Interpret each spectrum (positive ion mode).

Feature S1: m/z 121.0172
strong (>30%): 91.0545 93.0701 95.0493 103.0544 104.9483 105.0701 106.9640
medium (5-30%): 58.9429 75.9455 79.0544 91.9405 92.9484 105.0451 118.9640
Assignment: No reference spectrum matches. No confident formula. Elutes at 14.4 min.

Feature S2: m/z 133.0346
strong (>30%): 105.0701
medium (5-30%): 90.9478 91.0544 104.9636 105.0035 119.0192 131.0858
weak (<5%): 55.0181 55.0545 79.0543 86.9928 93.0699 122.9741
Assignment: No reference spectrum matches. No confident formula. Precursor loses C2H4 to 105.0035. Elutes at 14.4 min.

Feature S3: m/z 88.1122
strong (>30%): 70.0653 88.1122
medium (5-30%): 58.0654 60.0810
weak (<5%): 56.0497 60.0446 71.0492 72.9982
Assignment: Ion C5H14N+, likely [M+H]+ of C5H13N; structure open. Elutes at 14.6 min.

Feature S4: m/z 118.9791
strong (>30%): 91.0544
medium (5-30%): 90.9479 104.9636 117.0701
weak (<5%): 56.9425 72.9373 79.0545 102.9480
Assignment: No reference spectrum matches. No confident formula. Elutes at 14.6 min.

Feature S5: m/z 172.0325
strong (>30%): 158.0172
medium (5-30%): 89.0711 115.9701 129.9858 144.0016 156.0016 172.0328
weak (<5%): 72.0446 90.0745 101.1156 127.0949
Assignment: Likely metal adduct ion. (p = 0.56). Elutes at 14.6 min.

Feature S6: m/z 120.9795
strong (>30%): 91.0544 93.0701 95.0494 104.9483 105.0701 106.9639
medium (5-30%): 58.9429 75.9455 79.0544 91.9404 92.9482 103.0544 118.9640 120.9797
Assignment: Likely nickel adduct ion: NiC2H7O2+. (p = 0.88). Elutes at 14.7 min.

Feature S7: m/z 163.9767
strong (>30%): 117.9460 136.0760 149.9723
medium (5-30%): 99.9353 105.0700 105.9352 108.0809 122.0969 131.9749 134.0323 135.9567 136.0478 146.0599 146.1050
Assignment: Likely inorganic or metal-containing ion. (p = 0.80). Elutes at 14.7 min.

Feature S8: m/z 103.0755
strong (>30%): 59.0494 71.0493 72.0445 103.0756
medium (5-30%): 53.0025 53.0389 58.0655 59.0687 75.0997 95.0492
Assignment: Ion C5H11O2+, likely [M+H]+ of C5H10O2; structure open. Elutes at 14.8 min.

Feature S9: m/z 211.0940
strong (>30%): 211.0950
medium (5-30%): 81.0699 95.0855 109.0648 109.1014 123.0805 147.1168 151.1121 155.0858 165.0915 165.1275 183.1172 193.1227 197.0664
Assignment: Ion formula probably C9H16NaO4+. This scan alone may not settle the call. Elutes at 14.8 min.

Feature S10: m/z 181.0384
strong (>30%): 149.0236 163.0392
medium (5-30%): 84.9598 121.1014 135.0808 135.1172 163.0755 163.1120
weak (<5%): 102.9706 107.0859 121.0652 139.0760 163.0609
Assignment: Likely calcium adduct ion: CaC4H13O5+. (p = 0.87). Elutes at 14.9 min.

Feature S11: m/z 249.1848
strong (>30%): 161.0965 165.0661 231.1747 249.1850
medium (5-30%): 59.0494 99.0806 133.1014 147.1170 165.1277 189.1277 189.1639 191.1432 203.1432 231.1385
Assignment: Ion C16H25O2+, likely [M+H]+ of C16H24O2; structure open. (p = 0.78). Elutes at 15.0 min.
Peaks: 59.0494 = C3H7O+ | 99.0806 = C6H11O+ | 133.1014 = C10H13+ | 147.1170 = C11H15+ | 161.0965 = C11H13O+ (C5H12O lost) | 165.1277 = C11H17O+ (C5H8O lost) | 189.1277 = C13H17O+ (C3H8O lost) | 189.1639 = C14H21+ (C2H4O2 lost) | 191.1432 = C13H19O+ (C3H6O lost) | 203.1432 = C14H19O+ (C2H6O lost) | 231.1747 = C16H23O+ (H2O lost) | 249.1850 = C16H25O2+ (precursor)

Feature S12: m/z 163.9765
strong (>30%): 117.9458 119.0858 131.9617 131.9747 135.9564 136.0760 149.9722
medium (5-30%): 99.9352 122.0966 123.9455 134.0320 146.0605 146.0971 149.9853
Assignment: Likely inorganic or metal-containing ion. (p = 0.80). Elutes at 15.0 min.

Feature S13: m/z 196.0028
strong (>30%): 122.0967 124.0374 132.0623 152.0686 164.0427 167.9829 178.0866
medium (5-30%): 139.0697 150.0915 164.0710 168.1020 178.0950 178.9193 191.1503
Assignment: Likely iron adduct ion: FeC4H12O5+. This scan alone may not settle the call. (p = 0.95). Elutes at 15.1 min.

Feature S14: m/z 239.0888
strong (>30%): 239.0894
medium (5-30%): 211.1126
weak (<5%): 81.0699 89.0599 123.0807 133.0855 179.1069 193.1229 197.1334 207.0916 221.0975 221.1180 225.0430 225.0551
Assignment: Ion formula probably C10H16NaO5+. Another ion of the same compound would help confirm this. Elutes at 15.1 min.

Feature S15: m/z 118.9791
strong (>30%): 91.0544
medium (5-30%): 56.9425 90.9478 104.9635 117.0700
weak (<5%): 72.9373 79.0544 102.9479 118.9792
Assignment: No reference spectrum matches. No confident formula. Precursor loses C2H4 to 90.9478. Elutes at 15.2 min.

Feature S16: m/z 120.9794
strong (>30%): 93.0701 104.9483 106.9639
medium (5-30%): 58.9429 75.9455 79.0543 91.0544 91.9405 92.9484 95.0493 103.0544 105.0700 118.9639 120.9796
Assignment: Likely nickel adduct ion: NiC2H7O2+. (p = 0.88). Elutes at 15.2 min.

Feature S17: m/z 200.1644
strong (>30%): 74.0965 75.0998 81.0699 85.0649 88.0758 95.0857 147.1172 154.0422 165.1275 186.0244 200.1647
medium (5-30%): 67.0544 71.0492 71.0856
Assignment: Ion C11H22NO2+, likely [M+H]+ of C11H21NO2; structure open. (p = 0.77). Elutes at 15.3 min.
Peaks: 67.0544 = C5H7+ | 71.0492 = C4H7O+ | 71.0856 = C5H11+ | 74.0965 = C4H12N+ | 81.0699 = C6H9+ | 85.0649 = C5H9O+ | 88.0758 = C4H10NO+ | 95.0857 = C7H11+ | 147.1172 = C11H15+ (2 H2O + NH3 lost) | 165.1275 = C11H17O+ (H2O + NH3 lost) | 200.1647 = C11H22NO2+ (precursor)

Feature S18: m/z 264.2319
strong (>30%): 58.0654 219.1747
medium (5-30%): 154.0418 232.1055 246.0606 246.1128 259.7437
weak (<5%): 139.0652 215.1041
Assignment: Ion C17H30NO+, likely [M+H]+ of C17H29NO; structure open. (p = 0.85). Elutes at 15.3 min.
Ranked candidates for C17H29NO [M+H]+: CN(C)Cc1cc(C(C)(C)C)c(O)c(C(C)(C)C)c1 (49%) | 2,6-ditert-butyl-4-(ethylaminomethyl)phenol, CCNCc1cc(C(C)(C)C)c(O)c(C(C)(C)C)c1 (5%) | 2,4-ditert-butyl-6-[(dimethylamino)methyl]phenol, CN(C)Cc1cc(C(C)(C)C)cc(C(C)(C)C)c1O (4%) | other (42%)
Peaks: 58.0654 = C3H8N+ | 219.1747 = C15H23O+ (C2H7N lost)

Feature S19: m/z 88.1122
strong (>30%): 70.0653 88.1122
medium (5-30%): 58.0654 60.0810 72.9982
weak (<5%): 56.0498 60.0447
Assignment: Ion C5H14N+, likely [M+H]+ of C5H13N; structure open. Elutes at 15.3 min.

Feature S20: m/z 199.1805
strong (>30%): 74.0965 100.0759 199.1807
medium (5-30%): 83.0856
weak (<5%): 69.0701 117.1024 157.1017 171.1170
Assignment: [M+H]+ of C11H22N2O; a weak lead is 3-cyclohexyl-1,1-diethylurea, CCN(CC)C(=O)NC1CCCCC1 or something close to it. Likely class: Organic carbonic acids and derivatives. (p = 0.50). Elutes at 15.4 min.
Ranked candidates for C11H22N2O [M+H]+: 3-cyclohexyl-1,1-diethylurea, CCN(CC)C(=O)NC1CCCCC1 (28%) | other (72%)
Peaks: 74.0965 = C4H12N+ | 83.0856 = C6H11+ | 100.0759 = C5H10NO+ (C6H13N lost) | 199.1807 = C11H23N2O+ (precursor)

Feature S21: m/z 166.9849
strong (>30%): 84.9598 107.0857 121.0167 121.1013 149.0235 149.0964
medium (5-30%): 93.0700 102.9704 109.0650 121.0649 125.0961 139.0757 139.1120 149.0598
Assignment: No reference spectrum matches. No confident formula. Elutes at 15.5 min.

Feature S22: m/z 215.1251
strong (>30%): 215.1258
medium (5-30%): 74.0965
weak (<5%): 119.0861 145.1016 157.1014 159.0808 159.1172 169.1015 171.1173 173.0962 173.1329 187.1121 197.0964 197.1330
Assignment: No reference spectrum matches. No confident formula. Low-mass fragments fit 74.0965 C4H12N+. Elutes at 15.5 min.

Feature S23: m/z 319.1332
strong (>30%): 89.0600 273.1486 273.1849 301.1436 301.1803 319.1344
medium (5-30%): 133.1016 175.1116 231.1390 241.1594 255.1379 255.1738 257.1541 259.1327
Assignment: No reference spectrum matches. No confident formula. Low-mass fragments fit 133.1016 C10H13+, 89.0600 C4H9O2+. Elutes at 15.6 min.

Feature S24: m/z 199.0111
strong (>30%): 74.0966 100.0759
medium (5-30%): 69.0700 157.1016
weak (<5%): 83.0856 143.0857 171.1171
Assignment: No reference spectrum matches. No confident formula. Elutes at 15.7 min.

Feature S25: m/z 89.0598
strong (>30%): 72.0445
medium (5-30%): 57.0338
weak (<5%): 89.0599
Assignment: Ion formula probably C4H9O2+. Possibly formed in the source. Much of the strong signal is not assigned to this ion. Elutes at 15.7 min.

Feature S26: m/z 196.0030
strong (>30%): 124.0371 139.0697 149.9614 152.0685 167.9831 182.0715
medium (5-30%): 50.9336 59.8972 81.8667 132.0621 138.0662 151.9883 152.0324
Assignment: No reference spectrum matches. No confident formula. Precursor loses C2H6O to 149.9614. Elutes at 15.8 min.

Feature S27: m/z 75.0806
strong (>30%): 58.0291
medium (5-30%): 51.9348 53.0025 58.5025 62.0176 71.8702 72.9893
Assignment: Ion C4H11O+, likely [M+H]+ of C4H10O; structure open. Elutes at 15.8 min.

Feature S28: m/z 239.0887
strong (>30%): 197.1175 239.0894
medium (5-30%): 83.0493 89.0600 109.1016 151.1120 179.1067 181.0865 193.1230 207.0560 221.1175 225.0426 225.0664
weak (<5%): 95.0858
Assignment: Ion formula probably C10H16NaO5+. Another ion of the same compound would help confirm this. Elutes at 15.9 min.

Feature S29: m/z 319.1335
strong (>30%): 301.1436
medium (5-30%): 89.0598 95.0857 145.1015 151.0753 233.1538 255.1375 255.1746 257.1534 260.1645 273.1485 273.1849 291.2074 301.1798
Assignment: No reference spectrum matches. No confident formula. Low-mass fragments fit 145.1015 C11H13+, 95.0857 C7H11+, 89.0598 C4H9O2+. Elutes at 15.9 min.

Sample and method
Instrument: Q Exactive HF
Material: river surface water
Extract: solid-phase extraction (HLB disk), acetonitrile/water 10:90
Setting: river, Luxembourg monitoring
Method: LC-HRMS Q Exactive HF, positive mode
Data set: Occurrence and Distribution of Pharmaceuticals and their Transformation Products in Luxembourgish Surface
